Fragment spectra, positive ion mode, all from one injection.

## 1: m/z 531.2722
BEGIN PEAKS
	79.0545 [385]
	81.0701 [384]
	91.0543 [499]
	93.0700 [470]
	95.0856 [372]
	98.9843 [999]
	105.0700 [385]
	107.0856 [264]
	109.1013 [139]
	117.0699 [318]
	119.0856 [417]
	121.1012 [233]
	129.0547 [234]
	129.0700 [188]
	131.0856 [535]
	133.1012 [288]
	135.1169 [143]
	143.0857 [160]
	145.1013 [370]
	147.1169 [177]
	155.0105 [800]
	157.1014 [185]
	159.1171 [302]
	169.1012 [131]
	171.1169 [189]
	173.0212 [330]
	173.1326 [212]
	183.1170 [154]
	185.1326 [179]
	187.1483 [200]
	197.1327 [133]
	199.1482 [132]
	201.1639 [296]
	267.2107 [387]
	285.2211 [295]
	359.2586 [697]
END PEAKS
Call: Tentatively the lipid LPG 20:5 (C26H43O9P, [M+H]+). Confidence 0.59. Retention time: 9.9 min.
Fragment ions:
- 359.2586: C23H35O3+ (C3H9O6P lost)
- 285.2211: C20H29O+
- 267.2107: C20H27+
- 201.1639: C15H21+
- 199.1482: C15H19+
- 197.1327: C15H17+
- 187.1483: C14H19+
- 185.1326: C14H17+
- 183.1170: C14H15+
- 173.1326: C13H17+
- 173.0212: C3H10O6P+
- 171.1169: C13H15+
- 169.1012: C13H13+
- 159.1171: C12H15+
- 157.1014: C12H13+
- 155.0105: C3H8O5P+
- 147.1169: C11H15+
- 145.1013: C11H13+
- 143.0857: C11H11+
- 135.1169: C10H15+
- 133.1012: C10H13+
- 131.0856: C10H11+
- 129.0700: C10H9+
- 129.0547: C6H9O3+
- 121.1012: C9H13+
- 119.0856: C9H11+
- 117.0699: C9H9+
- 109.1013: C8H13+
- 107.0856: C8H11+
- 105.0700: C8H9+
- 98.9843: H4O4P+
- 95.0856: C7H11+
- 93.0700: C7H9+
- 91.0543: C7H7+
- 81.0701: C6H9+
- 79.0545: C6H7+

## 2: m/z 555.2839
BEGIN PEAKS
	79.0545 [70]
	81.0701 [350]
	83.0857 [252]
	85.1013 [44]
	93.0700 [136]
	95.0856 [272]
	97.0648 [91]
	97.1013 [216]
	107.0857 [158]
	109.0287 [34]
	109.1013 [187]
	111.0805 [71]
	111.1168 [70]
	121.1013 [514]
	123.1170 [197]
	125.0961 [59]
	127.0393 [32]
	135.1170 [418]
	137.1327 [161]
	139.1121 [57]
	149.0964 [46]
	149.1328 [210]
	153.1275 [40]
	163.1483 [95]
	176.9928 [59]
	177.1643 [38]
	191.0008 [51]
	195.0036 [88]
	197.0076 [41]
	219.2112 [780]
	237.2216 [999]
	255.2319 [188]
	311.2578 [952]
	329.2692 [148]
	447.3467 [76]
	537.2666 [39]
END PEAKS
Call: Likely formula C25H46O11S ([M+H]+, ion C25H47O11S+). Likely class: Glycerolipids. Confidence 0.86. Retention time: 9.9 min.
Fragment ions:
- 329.2692: C19H37O4+
- 311.2578: C19H35O3+
- 255.2319: C16H31O2+
- 237.2216: C16H29O+
- 219.2112: C16H27+
- 197.0076: C8H5O6+
- 191.0008: C6H7O5S+
- 163.1483: C12H19+
- 153.1275: C10H17O+
- 149.1328: C11H17+
- 149.0964: C10H13O+
- 139.1121: C9H15O+
- 137.1327: C10H17+
- 135.1170: C10H15+
- 125.0961: C8H13O+
- 123.1170: C9H15+
- 121.1013: C9H13+
- 111.1168: C8H15+
- 111.0805: C7H11O+
- 109.1013: C8H13+
- 107.0857: C8H11+
- 97.1013: C7H13+
- 97.0648: C6H9O+
- 95.0856: C7H11+
- 93.0700: C7H9+
- 85.1013: C6H13+
- 83.0857: C6H11+
- 81.0701: C6H9+
- 79.0545: C6H7+

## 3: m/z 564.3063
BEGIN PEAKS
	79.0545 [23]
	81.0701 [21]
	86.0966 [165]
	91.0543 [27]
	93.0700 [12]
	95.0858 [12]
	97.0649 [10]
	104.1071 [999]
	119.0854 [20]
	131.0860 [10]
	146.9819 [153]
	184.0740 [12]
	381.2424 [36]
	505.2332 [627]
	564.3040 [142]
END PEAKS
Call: Tentatively the lipid LPC 20:5 (C28H48NO7P, [M+Na]+). Confidence 0.51. Retention time: 9.8 min.
Fragment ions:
- 564.3040: C28H48NNaO7P+ (precursor)
- 505.2332: C25H39NaO7P+ (C3H9N lost)
- 146.9819: C2H5NaO4P+
- 104.1071: C5H14NO+
- 86.0966: C5H12N+

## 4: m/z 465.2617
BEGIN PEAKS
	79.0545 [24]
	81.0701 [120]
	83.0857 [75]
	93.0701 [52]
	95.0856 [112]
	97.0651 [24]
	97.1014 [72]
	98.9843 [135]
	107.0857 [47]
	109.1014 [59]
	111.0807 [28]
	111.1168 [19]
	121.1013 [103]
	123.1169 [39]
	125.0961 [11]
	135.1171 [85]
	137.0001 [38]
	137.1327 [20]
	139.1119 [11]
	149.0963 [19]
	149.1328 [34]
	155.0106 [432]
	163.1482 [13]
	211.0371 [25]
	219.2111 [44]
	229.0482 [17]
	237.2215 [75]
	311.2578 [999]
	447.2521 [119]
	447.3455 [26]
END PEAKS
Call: Best ion formula, uncertain: C22H42O8P+. Confidence 0.81. Retention time: 9.9 min.
Fragment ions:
- 447.2521: C22H40O7P+ (H2O lost)
- 311.2578: C19H35O3+ (C3H7O5P lost)
- 237.2215: C16H29O+
- 219.2111: C16H27+
- 155.0106: C3H8O5P+
- 135.1171: C10H15+
- 121.1013: C9H13+
- 109.1014: C8H13+
- 107.0857: C8H11+
- 98.9843: H4O4P+
- 97.1014: C7H13+
- 95.0856: C7H11+
- 93.0701: C7H9+
- 83.0857: C6H11+
- 81.0701: C6H9+

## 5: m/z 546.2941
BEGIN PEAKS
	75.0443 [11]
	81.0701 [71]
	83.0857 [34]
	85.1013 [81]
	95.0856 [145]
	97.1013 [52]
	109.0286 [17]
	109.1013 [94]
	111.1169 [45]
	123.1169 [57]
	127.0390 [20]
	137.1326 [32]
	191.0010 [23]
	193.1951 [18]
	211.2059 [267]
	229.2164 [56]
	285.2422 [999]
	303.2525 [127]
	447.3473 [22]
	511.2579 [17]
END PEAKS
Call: Tentatively the lipid SQMG 14:0 (C23H44O11S, [M+NH4]+). Confidence 0.67. Retention time: 9.7 min.
Fragment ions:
- 303.2525: C17H35O4+
- 285.2422: C17H33O3+
- 229.2164: C14H29O2+
- 211.2059: C14H27O+
- 123.1169: C9H15+
- 111.1169: C8H15+
- 109.1013: C8H13+
- 97.1013: C7H13+
- 95.0856: C7H11+
- 85.1013: C6H13+
- 81.0701: C6H9+

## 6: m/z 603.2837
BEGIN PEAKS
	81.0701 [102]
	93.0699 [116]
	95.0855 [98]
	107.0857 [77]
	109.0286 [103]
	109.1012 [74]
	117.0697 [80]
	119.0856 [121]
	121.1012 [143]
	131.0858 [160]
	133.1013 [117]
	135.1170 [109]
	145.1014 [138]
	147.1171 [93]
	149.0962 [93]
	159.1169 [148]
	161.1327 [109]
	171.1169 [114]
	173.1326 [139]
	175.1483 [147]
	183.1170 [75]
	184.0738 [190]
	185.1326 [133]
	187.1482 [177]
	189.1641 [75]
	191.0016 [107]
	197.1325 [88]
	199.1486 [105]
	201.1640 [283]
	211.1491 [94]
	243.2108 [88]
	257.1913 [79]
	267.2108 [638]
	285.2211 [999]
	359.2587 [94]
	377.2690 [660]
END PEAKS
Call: Tentatively the lipid SQMG 20:5 (C29H46O11S, [M+H]+). Confidence 0.71. Retention time: 9.9 min.
Fragment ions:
- 377.2690: C23H37O4+
- 359.2587: C23H35O3+
- 285.2211: C20H29O+
- 267.2108: C20H27+
- 243.2108: C18H27+
- 211.1491: C16H19+
- 201.1640: C15H21+
- 199.1486: C15H19+
- 197.1325: C15H17+
- 191.0016: C6H7O5S+
- 189.1641: C14H21+
- 187.1482: C14H19+
- 185.1326: C14H17+
- 184.0738: C9H12O4+•
- 183.1170: C14H15+
- 175.1483: C13H19+
- 173.1326: C13H17+
- 171.1169: C13H15+
- 161.1327: C12H17+
- 159.1169: C12H15+
- 149.0962: C10H13O+
- 147.1171: C11H15+
- 145.1014: C11H13+
- 135.1170: C10H15+
- 133.1013: C10H13+
- 131.0858: C10H11+
- 121.1012: C9H13+
- 119.0856: C9H11+
- 117.0697: C9H9+
- 109.1012: C8H13+
- 109.0286: C6H5O2+
- 107.0857: C8H11+
- 95.0855: C7H11+
- 93.0699: C7H9+
- 81.0701: C6H9+

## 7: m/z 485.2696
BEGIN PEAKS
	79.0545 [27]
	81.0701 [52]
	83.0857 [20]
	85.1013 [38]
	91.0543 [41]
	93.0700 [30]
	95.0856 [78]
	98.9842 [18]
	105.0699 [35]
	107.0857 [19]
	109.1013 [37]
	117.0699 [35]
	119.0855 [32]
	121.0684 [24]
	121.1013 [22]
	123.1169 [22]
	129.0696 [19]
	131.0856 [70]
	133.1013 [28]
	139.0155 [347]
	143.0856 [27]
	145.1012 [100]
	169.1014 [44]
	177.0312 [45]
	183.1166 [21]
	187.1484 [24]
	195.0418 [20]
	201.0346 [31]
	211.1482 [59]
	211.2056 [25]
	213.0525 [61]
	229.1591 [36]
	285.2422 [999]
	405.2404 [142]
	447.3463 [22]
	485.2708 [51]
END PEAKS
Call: Low-mass fragments fit 145.1012 C11H13+, 131.0856 C10H11+, 95.0856 C7H11+, 81.0701 C6H9+. Retention time: 9.7 min.

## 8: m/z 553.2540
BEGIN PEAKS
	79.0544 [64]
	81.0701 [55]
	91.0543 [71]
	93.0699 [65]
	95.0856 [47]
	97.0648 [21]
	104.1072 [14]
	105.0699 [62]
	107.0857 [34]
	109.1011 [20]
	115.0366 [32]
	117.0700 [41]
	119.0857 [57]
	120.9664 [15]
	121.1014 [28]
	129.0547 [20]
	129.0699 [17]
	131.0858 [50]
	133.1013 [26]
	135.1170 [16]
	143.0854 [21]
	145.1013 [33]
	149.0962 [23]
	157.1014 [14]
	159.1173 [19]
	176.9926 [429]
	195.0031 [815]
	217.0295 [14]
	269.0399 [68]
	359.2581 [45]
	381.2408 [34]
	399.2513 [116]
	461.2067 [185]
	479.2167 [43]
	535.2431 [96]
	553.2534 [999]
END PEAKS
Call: Probably LPG 20:5, C26H43O9P, as [M+Na]+. Confidence 0.83. Retention time: 10.0 min.
Fragment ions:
- 553.2534: C26H43NaO9P+ (precursor)
- 535.2431: C26H41NaO8P+ (H2O lost)
- 479.2167: C23H37NaO7P+ (C3H6O2 lost)
- 461.2067: C23H35NaO6P+ (C3H8O3 lost)
- 359.2581: C23H35O3+ (C3H8NaO6P lost)
- 195.0031: C3H9NaO6P+
- 176.9926: C3H7NaO5P+
- 145.1013: C11H13+
- 131.0858: C10H11+
- 119.0857: C9H11+
- 117.0700: C9H9+
- 107.0857: C8H11+
- 105.0699: C8H9+
- 95.0856: C7H11+
- 93.0699: C7H9+
- 91.0543: C7H7+
- 81.0701: C6H9+
- 79.0544: C6H7+

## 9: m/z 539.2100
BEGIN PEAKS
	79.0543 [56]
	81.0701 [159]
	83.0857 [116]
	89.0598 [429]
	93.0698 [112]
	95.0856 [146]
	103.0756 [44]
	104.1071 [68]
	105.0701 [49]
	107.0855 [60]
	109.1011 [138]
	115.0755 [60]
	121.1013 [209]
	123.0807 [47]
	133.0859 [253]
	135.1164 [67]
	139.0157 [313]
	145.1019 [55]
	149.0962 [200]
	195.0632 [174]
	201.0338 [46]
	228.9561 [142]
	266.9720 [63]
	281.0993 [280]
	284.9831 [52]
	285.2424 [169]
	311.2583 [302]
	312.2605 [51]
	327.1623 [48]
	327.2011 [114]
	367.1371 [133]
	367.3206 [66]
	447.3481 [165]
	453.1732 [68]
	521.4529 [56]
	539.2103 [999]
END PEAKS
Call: Best ion formula, uncertain: C24H36NaO12+. A better scan would help confirm this. Confidence 0.90. Retention time: 9.8 min.
Fragment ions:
- 539.2103: C24H36NaO12+ (precursor)
- 453.1732: C20H30NaO10+ (C4H6O2 lost)
- 367.1371: C16H24NaO8+ (C8H12O4 lost)
- 327.2011: C14H31O8+
- 285.2424: C17H33O3+
- 281.0993: C12H18NaO6+
- 195.0632: C8H12NaO4+
- 149.0962: C10H13O+
- 145.1019: C11H13+
- 135.1164: C10H15+
- 133.0859: C6H13O3+
- 123.0807: C8H11O+
- 121.1013: C9H13+
- 115.0755: C6H11O2+
- 109.1011: C8H13+
- 107.0855: C8H11+
- 105.0701: C8H9+
- 103.0756: C5H11O2+
- 95.0856: C7H11+
- 93.0698: C7H9+
- 89.0598: C4H9O2+
- 83.0857: C6H11+
- 81.0701: C6H9+
- 79.0543: C6H7+

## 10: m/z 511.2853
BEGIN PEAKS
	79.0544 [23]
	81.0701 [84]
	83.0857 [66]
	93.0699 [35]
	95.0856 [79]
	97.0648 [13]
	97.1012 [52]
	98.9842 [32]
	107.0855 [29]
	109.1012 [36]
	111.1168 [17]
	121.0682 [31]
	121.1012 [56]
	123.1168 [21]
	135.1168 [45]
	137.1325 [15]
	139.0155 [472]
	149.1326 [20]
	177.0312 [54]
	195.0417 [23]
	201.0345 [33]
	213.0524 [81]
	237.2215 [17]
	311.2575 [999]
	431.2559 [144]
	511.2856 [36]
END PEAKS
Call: Low-mass fragments fit 121.1012 C9H13+, 97.1012 C7H13+, 95.0856 C7H11+, 83.0857 C6H11+, 81.0701 C6H9+. Retention time: 9.8 min.

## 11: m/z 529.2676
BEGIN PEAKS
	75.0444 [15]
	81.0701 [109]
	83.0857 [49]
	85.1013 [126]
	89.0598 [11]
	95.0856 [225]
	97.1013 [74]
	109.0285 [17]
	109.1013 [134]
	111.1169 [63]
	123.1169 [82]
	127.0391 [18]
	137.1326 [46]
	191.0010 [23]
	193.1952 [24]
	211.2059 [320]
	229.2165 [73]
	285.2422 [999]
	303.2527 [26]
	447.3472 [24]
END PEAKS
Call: Probably SQMG 14:0, C23H44O11S, as [M+H]+. Confidence 0.83. Retention time: 9.7 min.
Fragment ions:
- 285.2422: C17H33O3+
- 229.2165: C14H29O2+
- 211.2059: C14H27O+
- 137.1326: C10H17+
- 123.1169: C9H15+
- 111.1169: C8H15+
- 109.1013: C8H13+
- 97.1013: C7H13+
- 95.0856: C7H11+
- 85.1013: C6H13+
- 83.0857: C6H11+
- 81.0701: C6H9+

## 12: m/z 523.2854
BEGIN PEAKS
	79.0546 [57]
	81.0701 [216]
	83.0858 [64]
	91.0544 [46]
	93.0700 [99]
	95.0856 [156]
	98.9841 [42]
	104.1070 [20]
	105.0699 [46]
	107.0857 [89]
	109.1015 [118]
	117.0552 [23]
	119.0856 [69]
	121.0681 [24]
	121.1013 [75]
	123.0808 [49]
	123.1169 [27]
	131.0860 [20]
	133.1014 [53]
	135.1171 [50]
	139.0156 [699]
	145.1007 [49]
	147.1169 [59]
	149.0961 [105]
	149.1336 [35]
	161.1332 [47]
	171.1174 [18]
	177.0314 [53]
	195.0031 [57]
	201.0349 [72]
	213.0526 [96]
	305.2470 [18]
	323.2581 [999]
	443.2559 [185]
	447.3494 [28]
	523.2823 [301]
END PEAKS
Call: Low-mass fragments fit 149.0961 C10H13O+, 147.1169 C11H15+, 133.1014 C10H13+, 121.1013 C9H13+, 119.0856 C9H11+, 109.1015 C8H13+, 107.0857 C8H11+, 95.0856 C7H11+, 93.0700 C7H9+, 83.0858 C6H11+, 81.0701 C6H9+, 79.0546 C6H7+. Retention time: 9.8 min.

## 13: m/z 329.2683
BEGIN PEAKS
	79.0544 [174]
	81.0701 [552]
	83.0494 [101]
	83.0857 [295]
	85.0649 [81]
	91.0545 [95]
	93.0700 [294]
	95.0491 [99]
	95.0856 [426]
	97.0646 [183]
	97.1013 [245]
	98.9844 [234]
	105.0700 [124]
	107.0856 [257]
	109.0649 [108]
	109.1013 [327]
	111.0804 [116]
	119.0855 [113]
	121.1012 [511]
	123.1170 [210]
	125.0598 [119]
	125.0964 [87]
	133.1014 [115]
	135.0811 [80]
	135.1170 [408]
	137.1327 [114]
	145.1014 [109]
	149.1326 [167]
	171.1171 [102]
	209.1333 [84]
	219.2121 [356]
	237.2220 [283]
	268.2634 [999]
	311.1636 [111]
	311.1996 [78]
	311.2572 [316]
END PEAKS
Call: Composition C19H37O4+; not identified further. Likely class: Glycerolipids. Confidence 1.00. Retention time: 9.8 min.
Fragment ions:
- 237.2220: C16H29O+ (C3H8O3 lost)
- 171.1171: C13H15+ (C6H22O4 lost)
- 149.1326: C11H17+ (C8H20O4 lost)
- 145.1014: C11H13+ (C8H24O4 lost)
- 137.1327: C10H17+ (C9H20O4 lost)
- 135.1170: C10H15+ (C9H22O4 lost)
- 135.0811: C9H11O+ (C10H26O3 lost)
- 133.1014: C10H13+ (C9H24O4 lost)
- 125.0964: C8H13O+
- 125.0598: C7H9O2+
- 123.1170: C9H15+
- 121.1012: C9H13+
- 119.0855: C9H11+
- 111.0804: C7H11O+
- 109.1013: C8H13+
- 109.0649: C7H9O+
- 107.0856: C8H11+
- 105.0700: C8H9+
- 97.1013: C7H13+
- 97.0646: C6H9O+
- 95.0856: C7H11+
- 95.0491: C6H7O+
- 93.0700: C7H9+
- 91.0545: C7H7+
- 85.0649: C5H9O+
- 83.0857: C6H11+
- 83.0494: C5H7O+
- 81.0701: C6H9+
- 79.0544: C6H7+

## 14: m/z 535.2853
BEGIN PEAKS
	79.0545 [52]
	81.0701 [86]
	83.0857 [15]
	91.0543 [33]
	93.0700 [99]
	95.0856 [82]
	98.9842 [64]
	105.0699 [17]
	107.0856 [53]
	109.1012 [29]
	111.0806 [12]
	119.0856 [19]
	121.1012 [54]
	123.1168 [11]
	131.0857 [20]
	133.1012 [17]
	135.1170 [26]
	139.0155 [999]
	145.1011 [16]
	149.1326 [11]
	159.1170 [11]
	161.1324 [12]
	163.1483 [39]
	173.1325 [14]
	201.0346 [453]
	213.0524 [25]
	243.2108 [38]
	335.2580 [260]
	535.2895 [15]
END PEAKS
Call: Formula candidates: C26H48O7PS+ (score 0.09, explains 100%). Low-mass fragments fit 121.1012 C9H13+, 107.0856 C8H11+, 95.0856 C7H11+, 93.0700 C7H9+, 81.0701 C6H9+, 79.0545 C6H7+. Retention time: 9.7 min.

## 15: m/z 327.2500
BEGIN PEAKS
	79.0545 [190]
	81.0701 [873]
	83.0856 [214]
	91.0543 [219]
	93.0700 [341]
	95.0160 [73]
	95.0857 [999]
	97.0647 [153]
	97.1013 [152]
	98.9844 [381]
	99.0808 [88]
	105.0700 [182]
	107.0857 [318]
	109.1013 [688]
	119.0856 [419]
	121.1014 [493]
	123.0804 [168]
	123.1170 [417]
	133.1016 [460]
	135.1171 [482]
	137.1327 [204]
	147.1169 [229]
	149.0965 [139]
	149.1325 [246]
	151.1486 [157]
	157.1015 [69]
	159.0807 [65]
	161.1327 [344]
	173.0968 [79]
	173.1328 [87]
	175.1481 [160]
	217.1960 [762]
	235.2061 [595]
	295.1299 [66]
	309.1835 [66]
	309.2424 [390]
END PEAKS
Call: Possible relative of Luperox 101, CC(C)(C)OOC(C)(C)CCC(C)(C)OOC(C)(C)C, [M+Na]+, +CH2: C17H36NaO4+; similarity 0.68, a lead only. Low-mass fragments fit 123.1170 C9H15+, 123.0804 C8H11O+, 121.1014 C9H13+, 119.0856 C9H11+, 109.1013 C8H13+, 107.0857 C8H11+, 105.0700 C8H9+, 99.0808 C6H11O+, 97.1013 C7H13+, 97.0647 C6H9O+, 95.0857 C7H11+, 93.0700 C7H9+, 91.0543 C7H7+, 83.0856 C6H11+, 81.0701 C6H9+, 79.0545 C6H7+. Possible markers: 91.0543 (benzyl or tropylium). Retention time: 9.9 min.

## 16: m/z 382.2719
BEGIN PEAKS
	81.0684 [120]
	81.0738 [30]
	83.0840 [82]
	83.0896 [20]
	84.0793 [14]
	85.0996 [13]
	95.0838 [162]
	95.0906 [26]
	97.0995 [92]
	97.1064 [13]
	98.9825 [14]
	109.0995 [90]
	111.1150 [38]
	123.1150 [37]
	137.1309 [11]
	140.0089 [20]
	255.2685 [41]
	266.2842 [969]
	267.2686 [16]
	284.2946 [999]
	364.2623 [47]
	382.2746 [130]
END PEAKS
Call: Composition C18H41NO5P+; not identified further. A better scan would help confirm this. Retention time: 9.8 min.

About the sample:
Source: Pseudo-nitzschia galaxiae
Mass spectrometer: Q-Exactive
Material: culture dissolved organic matter
Extract: unfiltered
Data set: Pseudonitzschia Metabolomes
